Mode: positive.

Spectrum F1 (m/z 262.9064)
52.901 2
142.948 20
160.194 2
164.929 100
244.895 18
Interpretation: Reads as inorganic or metal-containing ion. (p = 0.80).

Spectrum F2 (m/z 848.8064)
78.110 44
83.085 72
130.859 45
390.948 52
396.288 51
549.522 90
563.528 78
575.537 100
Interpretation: Best ion formula, uncertain: C54H106NO5+.

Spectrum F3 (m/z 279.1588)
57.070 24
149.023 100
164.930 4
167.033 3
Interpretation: Tentatively Dibutyl phthalate, CCCCOC(=O)c1ccccc1C(=O)OCCCC or a related isomer (C16H22O4, [M+H]+). (p = 0.55).
Peaks: 149.023 C8H5O3+ | 57.070 C4H9+
Candidates for C16H22O4 [M+H]+, with the chance of each: Dibutyl phthalate, CCCCOC(=O)c1ccccc1C(=O)OCCCC: 0.55 | Diisobutyl phthalate, CC(C)COC(=O)c1ccccc1C(=O)OCC(C)C: 0.11 | other: 0.34

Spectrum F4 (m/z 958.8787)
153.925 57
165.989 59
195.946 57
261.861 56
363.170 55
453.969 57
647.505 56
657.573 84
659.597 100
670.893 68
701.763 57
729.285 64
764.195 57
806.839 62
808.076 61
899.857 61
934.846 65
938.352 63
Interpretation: Best ion formula, uncertain: C61H116NO6+.

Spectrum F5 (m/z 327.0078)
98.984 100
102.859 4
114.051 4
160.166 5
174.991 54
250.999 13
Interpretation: Best ion formula, uncertain: C9H19Cl3O4P+. (p = 0.80).
Candidates for C9H18Cl3O4P [M+H]+, with the chance of each: Tris(2-chloropropyl) phosphate, CC(Cl)COP(=O)(OCC(C)Cl)OCC(C)Cl: 0.39 | Tris(1-chloro-2-propyl)phosphate, CC(CCl)OP(=O)(OC(C)CCl)OC(C)CCl: 0.17 | bis(1-chloropropan-2-yl) 2-chloropropyl phosphate, CC(Cl)COP(=O)(OC(C)CCl)OC(C)CCl: 0.06 | 1-chloropropan-2-yl bis(2-chloropropyl) phosphate, CC(Cl)COP(=O)(OCC(C)Cl)OC(C)CCl: 0.04 | Tris(3-chloropropyl) phosphate, O=P(OCCCCl)(OCCCCl)OCCCCl: 0.04 | other: 0.30

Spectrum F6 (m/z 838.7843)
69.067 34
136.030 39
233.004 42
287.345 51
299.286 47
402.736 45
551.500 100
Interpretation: C52H104NO6+; most likely C52H100O6 as [M+NH4]+. No structure assigned. Much of the strong signal is not assigned to this ion.

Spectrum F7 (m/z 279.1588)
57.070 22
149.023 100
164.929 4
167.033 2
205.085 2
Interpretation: Tentatively Dibutyl phthalate, CCCCOC(=O)c1ccccc1C(=O)OCCCC or a related isomer (C16H22O4, [M+H]+). Class: Benzene and substituted derivatives. (p = 0.55).
Peaks: 149.023 C8H5O3+ | 57.070 C4H9+
Candidates for C16H22O4 [M+H]+, with the chance of each: Dibutyl phthalate, CCCCOC(=O)c1ccccc1C(=O)OCCCC: 0.55 | Diisobutyl phthalate, CC(C)COC(=O)c1ccccc1C(=O)OCC(C)C: 0.11 | other: 0.34

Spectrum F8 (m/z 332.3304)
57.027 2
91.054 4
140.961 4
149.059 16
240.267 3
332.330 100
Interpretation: The ion is C23H42N+.

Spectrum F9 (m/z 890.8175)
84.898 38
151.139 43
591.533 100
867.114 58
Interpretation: C56H108NO6+; most likely C56H104O6 as [M+NH4]+. No structure assigned. Much of the strong signal is not assigned to this ion.

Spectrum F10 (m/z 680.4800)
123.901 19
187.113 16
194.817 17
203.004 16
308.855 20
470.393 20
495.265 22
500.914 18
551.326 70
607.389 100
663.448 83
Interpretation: Best ion formula, uncertain: C42H67NO4P+. The call may need more than this one scan. (p = 0.58).
Peaks: 607.389 C38H56O4P+ (C4H11N lost) | 551.326 C34H48O4P+ | 495.265 C30H40O4P+
Candidates for C42H63O4P [M+NH4]+, with the chance of each: Tris(2,4-di-tert-butylphenyl)phosphate, CC(C)(C)c1ccc(OP(=O)(Oc2ccc(C(C)(C)C)cc2C(C)(C)C)Oc2ccc(C(C)(C)C)cc2C(C)(C)C)c(C(C)(C)C)c1: 0.43 | other: 0.57

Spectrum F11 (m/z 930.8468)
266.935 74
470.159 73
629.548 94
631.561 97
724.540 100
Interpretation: The ion is C59H112NO6+.

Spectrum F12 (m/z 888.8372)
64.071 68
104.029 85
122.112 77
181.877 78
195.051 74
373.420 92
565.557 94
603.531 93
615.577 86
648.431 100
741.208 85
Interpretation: The ion is C57H110NO5+. This scan alone may not settle the call. Much of the strong signal is not assigned to this ion.

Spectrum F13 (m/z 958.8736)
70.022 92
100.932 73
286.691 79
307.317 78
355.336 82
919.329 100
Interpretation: Best ion formula, uncertain: C61H114NO6+. The selected precursor is its M+2 isotope peak.

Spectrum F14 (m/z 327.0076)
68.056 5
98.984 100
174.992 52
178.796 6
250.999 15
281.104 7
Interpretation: Best ion formula, uncertain: C9H19Cl3O4P+. (p = 0.80).
Candidates for C9H18Cl3O4P [M+H]+, with the chance of each: Tris(2-chloropropyl) phosphate, CC(Cl)COP(=O)(OCC(C)Cl)OCC(C)Cl: 0.39 | Tris(1-chloro-2-propyl)phosphate, CC(CCl)OP(=O)(OC(C)CCl)OC(C)CCl: 0.17 | bis(1-chloropropan-2-yl) 2-chloropropyl phosphate, CC(Cl)COP(=O)(OC(C)CCl)OC(C)CCl: 0.06 | 1-chloropropan-2-yl bis(2-chloropropyl) phosphate, CC(Cl)COP(=O)(OCC(C)Cl)OC(C)CCl: 0.04 | Tris(3-chloropropyl) phosphate, O=P(OCCCCl)(OCCCCl)OCCCCl: 0.04 | other: 0.30

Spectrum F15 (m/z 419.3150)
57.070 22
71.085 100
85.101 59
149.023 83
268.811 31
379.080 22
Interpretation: Ranked ion formulas (unconfirmed): C26H43O4+ (75% of fragment height). Top candidate: [M+H]+ of C26H42O4. If C26H43O4+: main product ions: 149.023 C8H5O3+, 85.101 C6H13+, 71.085 C5H11+, 57.070 C4H9+.

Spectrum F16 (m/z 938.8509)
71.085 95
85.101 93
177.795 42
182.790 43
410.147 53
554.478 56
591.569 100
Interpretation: Best ion formula, uncertain: C61H112NO5+. This ion alone may not settle the call. (p = 0.61).
Peaks: 591.569 C39H75O3+ | 554.478 C33H64NO5+ | 85.101 C6H13+ | 71.085 C5H11+

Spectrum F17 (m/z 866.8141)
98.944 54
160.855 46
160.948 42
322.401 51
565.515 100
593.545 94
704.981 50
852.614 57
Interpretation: C54H108NO6+; most likely C54H104O6 as [M+NH4]+. No structure assigned. Much of the strong signal is not assigned to this ion.

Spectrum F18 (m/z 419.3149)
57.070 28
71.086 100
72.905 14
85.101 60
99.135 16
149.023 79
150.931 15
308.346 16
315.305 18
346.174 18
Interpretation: Ranked ion formulas (unconfirmed): C26H43O4+ (57% of fragment height). Top candidate: [M+H]+ of C26H42O4. If C26H43O4+: main product ions: 149.023 C8H5O3+, 85.101 C6H13+, 71.086 C5H11+, 57.070 C4H9+.

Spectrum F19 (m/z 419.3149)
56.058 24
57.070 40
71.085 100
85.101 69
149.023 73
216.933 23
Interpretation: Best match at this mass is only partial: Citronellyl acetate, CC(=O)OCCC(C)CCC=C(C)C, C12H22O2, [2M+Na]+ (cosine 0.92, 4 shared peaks). Ranked ion formulas (unconfirmed): C26H43O4+ (77% of fragment height). Top candidate: [M+H]+ of C26H42O4. If C26H43O4+: fragments: 149.023 C8H5O3+, 85.101 C6H13+, 71.085 C5H11+, 57.070 C4H9+.

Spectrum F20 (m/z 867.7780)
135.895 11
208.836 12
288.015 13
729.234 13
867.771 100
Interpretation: The ion is C55H104NaO5+. This ion alone may not settle the call.

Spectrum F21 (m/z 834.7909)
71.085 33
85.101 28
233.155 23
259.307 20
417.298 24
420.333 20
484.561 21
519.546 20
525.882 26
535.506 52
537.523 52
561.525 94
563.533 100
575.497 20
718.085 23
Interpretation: The ion is C53H104NO5+.

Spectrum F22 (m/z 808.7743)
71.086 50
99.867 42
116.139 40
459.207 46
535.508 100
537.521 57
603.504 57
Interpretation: The ion is C51H102NO5+. (p = 0.99).
Peaks: 537.521 C35H69O3+ | 535.508 C35H67O3+ | 71.086 C5H11+

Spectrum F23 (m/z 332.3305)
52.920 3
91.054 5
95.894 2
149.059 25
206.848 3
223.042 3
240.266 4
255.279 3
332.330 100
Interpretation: Best ion formula, uncertain: C23H42N+. This scan alone may not settle the call.

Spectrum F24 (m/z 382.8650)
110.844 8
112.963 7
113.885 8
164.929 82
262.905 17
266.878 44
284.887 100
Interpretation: Reads as inorganic or metal-containing ion. (p = 0.80).

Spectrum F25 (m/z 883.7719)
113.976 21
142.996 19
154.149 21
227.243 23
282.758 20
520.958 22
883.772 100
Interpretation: The ion is C55H104NaO6+. This ion alone may not settle the call.

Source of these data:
Sample origin: Homo sapiens
Instrument: Thermo Q Exactive Orbitrap
Study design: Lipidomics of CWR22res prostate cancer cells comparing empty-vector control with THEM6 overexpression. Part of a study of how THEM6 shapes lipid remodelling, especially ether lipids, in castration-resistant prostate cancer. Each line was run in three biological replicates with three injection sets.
Genotype: empty vector control
Extract: butanol-methanol 1:1
Material: prostate cancer cells
Strain: CWR22res
Sample: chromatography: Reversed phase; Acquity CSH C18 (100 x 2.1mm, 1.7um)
Data set: THEM6-mediated lipid remodelling sustains stress resistance in cancer (Part 3)
Accession: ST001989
